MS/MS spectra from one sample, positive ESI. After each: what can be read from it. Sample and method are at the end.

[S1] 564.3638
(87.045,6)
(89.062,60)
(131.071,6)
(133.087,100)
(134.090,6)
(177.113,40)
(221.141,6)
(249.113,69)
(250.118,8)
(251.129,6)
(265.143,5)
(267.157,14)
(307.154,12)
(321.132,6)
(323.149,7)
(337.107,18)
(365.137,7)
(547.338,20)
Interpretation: [M+NH4]+ of C24H50O13, probably dodecaethylene glycol, OCCOCCOCCOCCOCCOCCOCCOCCOCCOCCOCCOCCO. Class: Organooxygen compounds. (p = 0.82). tR 3.3 min.
Candidates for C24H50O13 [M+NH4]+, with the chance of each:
- dodecaethylene glycol, OCCOCCOCCOCCOCCOCCOCCOCCOCCOCCOCCOCCO 82%
- none of these 18%
Annotated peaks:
- 87.045: C4H7O2+
- 89.062: C4H9O2+ (piece *CCOCCO)
- 131.071: C6H11O3+
- 133.087: C6H13O3+ (piece *CCOCCOCCO)
- 177.113: C8H17O4+ (piece *CCOCCOCCOCCO)
- 221.141: C10H21O5+ (piece *CCOCCOCCOCCOCCO)
- 249.113: C14H17O4+
- 251.129: C14H19O4+
- 265.143: C15H21O4+
- 307.154: C17H23O5+
- 547.338: C24H51O13+

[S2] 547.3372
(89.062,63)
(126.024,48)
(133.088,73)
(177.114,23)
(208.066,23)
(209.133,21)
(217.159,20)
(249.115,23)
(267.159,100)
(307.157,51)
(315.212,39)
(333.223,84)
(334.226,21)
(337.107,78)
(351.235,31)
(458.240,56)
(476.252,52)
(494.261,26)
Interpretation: [M+H]+ of C24H50O13, probably dodecaethylene glycol, OCCOCCOCCOCCOCCOCCOCCOCCOCCOCCOCCOCCO. This scan alone may not settle the call. (p = 0.76). tR 3.3 min.
Candidates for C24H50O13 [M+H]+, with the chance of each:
- dodecaethylene glycol, OCCOCCOCCOCCOCCOCCOCCOCCOCCOCCOCCOCCO 76%
- OCCOCCOCCOCCOCCOCCCCOCCOCCOCCOCCOCCOO 6%
- none of these 18%
Annotated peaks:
- 89.062: C4H9O2+ (piece *CCOCCO)
- 133.088: C6H13O3+ (piece *CCOCCOCCO)
- 177.114: C8H17O4+ (piece *CCOCCOCCOCCO)
- 209.133: C16H17+
- 217.159: C15H21O+
- 249.115: C14H17O4+
- 267.159: C15H23O4+

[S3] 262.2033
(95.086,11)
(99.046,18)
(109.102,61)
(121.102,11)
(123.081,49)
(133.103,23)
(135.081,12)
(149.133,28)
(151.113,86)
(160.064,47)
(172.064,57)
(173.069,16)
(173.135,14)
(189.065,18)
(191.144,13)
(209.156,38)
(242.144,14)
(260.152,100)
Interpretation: Ion C13H28NO4+, likely [M+NH4]+ of C13H24O4; structure open. (p = 0.82). tR 3.4 min.
Annotated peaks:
- 95.086: C7H11+
- 99.046: C5H7O2+
- 109.102: C8H13+
- 121.102: C9H13+
- 123.081: C8H11O+
- 133.103: C10H13+
- 135.081: C9H11O+
- 149.133: C11H17+
- 151.113: C10H15O+
- 173.135: C13H17+
- 191.144: C13H19O+
- 209.156: C13H21O2+

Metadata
Species: Homo sapiens
Acquired on: maXis
Preparation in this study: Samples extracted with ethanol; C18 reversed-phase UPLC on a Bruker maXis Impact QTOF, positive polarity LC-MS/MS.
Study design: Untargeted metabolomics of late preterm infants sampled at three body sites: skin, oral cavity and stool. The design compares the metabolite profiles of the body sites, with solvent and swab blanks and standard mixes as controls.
Clinical group: healthy late preterm infant
Method: C18 RP-UPLC maXis Impact positive mode
Material: feces
